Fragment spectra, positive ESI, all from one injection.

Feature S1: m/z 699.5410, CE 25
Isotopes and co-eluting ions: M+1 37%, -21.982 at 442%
86.0971 Th, 0.25 C5H12N+
89.9704 Th, 0.06
119.0860 Th, 0.25 C9H11+
120.0898 Th, 0.10
146.9819 Th, 0.40 C2H5NaO4P+
250.2816 Th, 0.06
267.2680 Th, 0.08
413.3246 Th, 0.07
439.4285 Th, 0.05
516.4758 Th, 0.99 C32H63NNaO2+ (loss of C5H14NO4P)
516.9888 Th, 0.06
598.1766 Th, 0.05
622.1152 Th, 0.06
636.1600 Th, 0.06
640.4658 Th, 1.00
699.5433 Th, 0.34 precursor
-> Composition C37H77N2NaO6P+; not identified further. Estimated probability 0.97. Retention 7.3 min.

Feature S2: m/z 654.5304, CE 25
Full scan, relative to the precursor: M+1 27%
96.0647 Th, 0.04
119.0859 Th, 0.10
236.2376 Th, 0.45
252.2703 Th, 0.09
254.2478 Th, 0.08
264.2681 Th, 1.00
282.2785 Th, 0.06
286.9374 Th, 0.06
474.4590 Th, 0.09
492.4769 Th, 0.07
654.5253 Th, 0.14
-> Tentative composition C38H72NO7+. This ion alone may not settle the call. Retention 7.3 min.

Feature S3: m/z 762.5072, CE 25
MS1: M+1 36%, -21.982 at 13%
81.0704 Th, 0.18 C6H9+
84.8866 Th, 0.11
91.0392 Th, 0.12 C3H7O3+
94.8558 Th, 0.13
95.0858 Th, 0.12 C7H11+
184.0730 Th, 0.72 C9H12O4+•
231.1429 Th, 0.13
399.2576 Th, 0.13 C28H33NO+•
405.1909 Th, 0.10
580.5018 Th, 0.46
621.4890 Th, 1.00
762.5156 Th, 0.14 precursor
-> Composition C43H73NO8P+; not identified further. Estimated probability 0.99. Retention 7.3 min.

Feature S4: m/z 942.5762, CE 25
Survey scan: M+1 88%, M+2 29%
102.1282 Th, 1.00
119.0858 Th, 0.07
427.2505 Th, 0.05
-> By mass alone: 119.0858 C9H11+, 102.1282 C6H16N+. No confident formula. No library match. Retention 7.4 min.

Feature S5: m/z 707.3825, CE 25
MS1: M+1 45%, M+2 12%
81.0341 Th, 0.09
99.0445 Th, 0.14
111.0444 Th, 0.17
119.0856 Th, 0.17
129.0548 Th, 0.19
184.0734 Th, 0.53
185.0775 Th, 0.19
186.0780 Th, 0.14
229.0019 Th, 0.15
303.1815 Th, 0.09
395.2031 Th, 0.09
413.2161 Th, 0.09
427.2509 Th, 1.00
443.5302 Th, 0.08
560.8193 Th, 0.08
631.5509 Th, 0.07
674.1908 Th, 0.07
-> By mass alone: 129.0548 C6H9O3+, 119.0856 C9H11+, 111.0444 C6H7O2+, 99.0445 C5H7O2+, 81.0341 C5H5O+. No confident formula. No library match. Retention 7.4 min.

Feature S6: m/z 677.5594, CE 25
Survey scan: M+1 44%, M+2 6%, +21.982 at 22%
86.0972 Th, 0.04
184.0734 Th, 1.00 C5H15NO4P+
-> Probably SM 32:0;O2, C37H77N2O6P, as [M+H]+. Estimated probability 0.83. Retention 7.4 min.

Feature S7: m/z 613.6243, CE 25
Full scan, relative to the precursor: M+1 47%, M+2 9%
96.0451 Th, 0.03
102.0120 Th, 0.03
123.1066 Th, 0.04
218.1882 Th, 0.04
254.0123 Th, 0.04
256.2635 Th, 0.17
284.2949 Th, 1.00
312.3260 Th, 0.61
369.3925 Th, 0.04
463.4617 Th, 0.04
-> Tentative composition C38H81N2O3+. Retention 7.4 min.

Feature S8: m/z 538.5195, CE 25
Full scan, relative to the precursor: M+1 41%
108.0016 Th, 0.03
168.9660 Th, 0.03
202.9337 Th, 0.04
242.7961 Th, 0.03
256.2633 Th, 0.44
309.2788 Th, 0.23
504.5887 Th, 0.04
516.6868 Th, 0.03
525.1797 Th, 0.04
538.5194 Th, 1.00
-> Tentative composition C34H68NO3+. A better scan would help confirm this. Retention 7.4 min.

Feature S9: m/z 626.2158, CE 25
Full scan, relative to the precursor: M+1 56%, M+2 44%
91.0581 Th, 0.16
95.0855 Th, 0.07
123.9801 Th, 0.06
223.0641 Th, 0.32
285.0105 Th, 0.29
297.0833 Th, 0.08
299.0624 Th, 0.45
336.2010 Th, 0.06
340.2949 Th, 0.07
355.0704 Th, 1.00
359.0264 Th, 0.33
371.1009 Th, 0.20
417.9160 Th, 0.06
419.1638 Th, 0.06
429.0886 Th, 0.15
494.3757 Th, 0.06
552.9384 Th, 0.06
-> Reads as siloxane background ion. Estimated probability 0.95. Retention 7.4 min.

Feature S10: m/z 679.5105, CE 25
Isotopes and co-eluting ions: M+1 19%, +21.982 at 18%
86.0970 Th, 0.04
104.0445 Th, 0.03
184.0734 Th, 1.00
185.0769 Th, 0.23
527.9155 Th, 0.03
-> Probably PC 28:0, C36H72NO8P, as [M+H]+. What was isolated is the M+1 isotope of that ion. Estimated probability 0.75. Retention 7.4 min.

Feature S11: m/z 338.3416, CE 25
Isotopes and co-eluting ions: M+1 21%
81.0706 Th, 0.13 C6H9+
83.0862 Th, 0.24 C6H11+
88.1127 Th, 0.97 C5H14N+
95.0861 Th, 0.16 C7H11+
97.1017 Th, 0.37 C7H13+
100.0763 Th, 0.10 C5H10NO+
109.1015 Th, 0.15 C8H13+
111.0808 Th, 0.13 C7H11O+
111.1173 Th, 0.14 C8H15+
114.0722 Th, 0.07
114.0920 Th, 0.23 C6H12NO+
121.1014 Th, 0.20 C9H13+
135.1177 Th, 0.15 C10H15+
142.1232 Th, 0.08 C8H16NO+ (loss of C14H28)
149.1325 Th, 0.18 C11H17+ (loss of C11H27NO)
217.9016 Th, 0.08
303.3060 Th, 0.38 C22H39+ (loss of H2O + NH3)
321.3150 Th, 0.30
338.3422 Th, 1.00 precursor
-> Probably FA 22:1 amide, C22H43NO, as [M+H]+. Estimated probability 0.83. Retention 7.4 min.

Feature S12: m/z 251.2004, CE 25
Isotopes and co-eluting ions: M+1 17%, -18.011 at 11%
79.0550 Th, 0.08 C6H7+ (loss of C10H20O2)
81.0705 Th, 0.16 C6H9+ (loss of C10H18O2)
85.1018 Th, 0.14 C6H13+ (loss of C10H14O2)
93.0705 Th, 0.15 C7H9+ (loss of C9H18O2)
95.0497 Th, 0.09 C6H7O+ (loss of C10H20O)
95.0859 Th, 0.24 C7H11+ (loss of C9H16O2)
97.0650 Th, 0.13 C6H9O+ (loss of C10H18O)
99.0810 Th, 0.09 C6H11O+ (loss of C10H16O)
107.0859 Th, 0.19 C8H11+ (loss of C8H16O2)
109.1018 Th, 0.13 C8H13+ (loss of C8H14O2)
111.0808 Th, 0.08 C7H11O+ (loss of C9H16O)
113.0965 Th, 0.14 C7H13O+ (loss of C9H14O)
119.0859 Th, 0.17 C9H11+ (loss of C7H16O2)
121.1015 Th, 0.18 C9H13+ (loss of C7H14O2)
127.1119 Th, 0.10 C8H15O+ (loss of C8H12O)
127.9318 Th, 0.07
131.0858 Th, 0.17 C10H11+ (loss of C6H16O2)
133.1018 Th, 0.19 C10H13+ (loss of C6H14O2)
135.0807 Th, 0.23 C9H11O+ (loss of C7H16O)
135.1166 Th, 0.13 C10H15+ (loss of C6H12O2)
141.1274 Th, 0.10 C9H17O+ (loss of C7H10O)
147.0903 Th, 0.08
147.1169 Th, 0.15 C11H15+ (loss of C5H12O2)
149.1331 Th, 0.09 C11H17+ (loss of C5H10O2)
155.1441 Th, 0.11 C10H19O+ (loss of C6H8O)
159.1174 Th, 0.11
167.1433 Th, 0.13 C11H19O+ (loss of C5H8O)
215.1801 Th, 0.32 C16H23+ (loss of 2 H2O)
223.9764 Th, 0.27
231.0225 Th, 0.08
233.1900 Th, 0.28 C16H25O+ (loss of H2O)
241.9872 Th, 0.78
251.2010 Th, 1.00 precursor
-> Composition C16H27O2+; not identified further. Estimated probability 0.91. Retention 7.5 min.

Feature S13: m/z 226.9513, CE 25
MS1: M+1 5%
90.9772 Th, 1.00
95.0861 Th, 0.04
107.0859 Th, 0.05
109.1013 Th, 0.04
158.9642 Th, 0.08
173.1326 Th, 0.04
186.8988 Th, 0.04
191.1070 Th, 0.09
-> Reads as salt cluster ion (C3HO4F3Na3+). Estimated probability 0.97. Retention 7.5 min.

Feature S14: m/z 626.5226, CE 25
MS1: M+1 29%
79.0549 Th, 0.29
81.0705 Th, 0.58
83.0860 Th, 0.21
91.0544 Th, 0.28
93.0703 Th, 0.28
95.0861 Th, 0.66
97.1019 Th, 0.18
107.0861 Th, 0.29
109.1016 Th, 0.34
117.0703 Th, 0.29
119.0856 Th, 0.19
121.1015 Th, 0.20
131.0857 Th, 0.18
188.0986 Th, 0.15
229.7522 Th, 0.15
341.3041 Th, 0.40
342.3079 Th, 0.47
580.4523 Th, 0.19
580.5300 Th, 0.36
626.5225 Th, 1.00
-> Tentative composition C41H69O4+. Retention 7.5 min.

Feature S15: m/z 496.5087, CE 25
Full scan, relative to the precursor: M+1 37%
89.0601 Th, 0.07
133.0858 Th, 0.03
152.1712 Th, 0.02
212.2373 Th, 0.86 C14H30N+
230.2481 Th, 0.25 C14H32NO+
240.2679 Th, 0.14
283.1757 Th, 0.03
283.2645 Th, 0.07 C18H35O2+
311.2944 Th, 0.38
494.6879 Th, 0.02
496.5090 Th, 1.00 precursor
-> Tentative composition C32H66NO2+. Estimated probability 0.82. Retention 7.5 min.

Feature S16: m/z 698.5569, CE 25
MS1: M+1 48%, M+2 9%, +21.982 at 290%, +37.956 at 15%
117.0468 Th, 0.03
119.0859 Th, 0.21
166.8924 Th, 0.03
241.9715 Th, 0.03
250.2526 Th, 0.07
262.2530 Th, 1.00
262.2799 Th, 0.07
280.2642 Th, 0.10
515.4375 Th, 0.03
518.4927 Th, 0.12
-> Composition C40H76NO8+; not identified further. Retention 7.5 min.

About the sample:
Instrument: Thermo Q Exactive Orbitrap
Run type: pooled QC
Method: positive ion mode
Sample metadata: sample source: Renal cancer cells (RCC4) Factor Value[Ion; chromatography: Reversed phase; ACQUITY UPLC CSH C18 (150 x 2.1mm,1.7um); material: Renal cancer cells (RCC4)
Dataset: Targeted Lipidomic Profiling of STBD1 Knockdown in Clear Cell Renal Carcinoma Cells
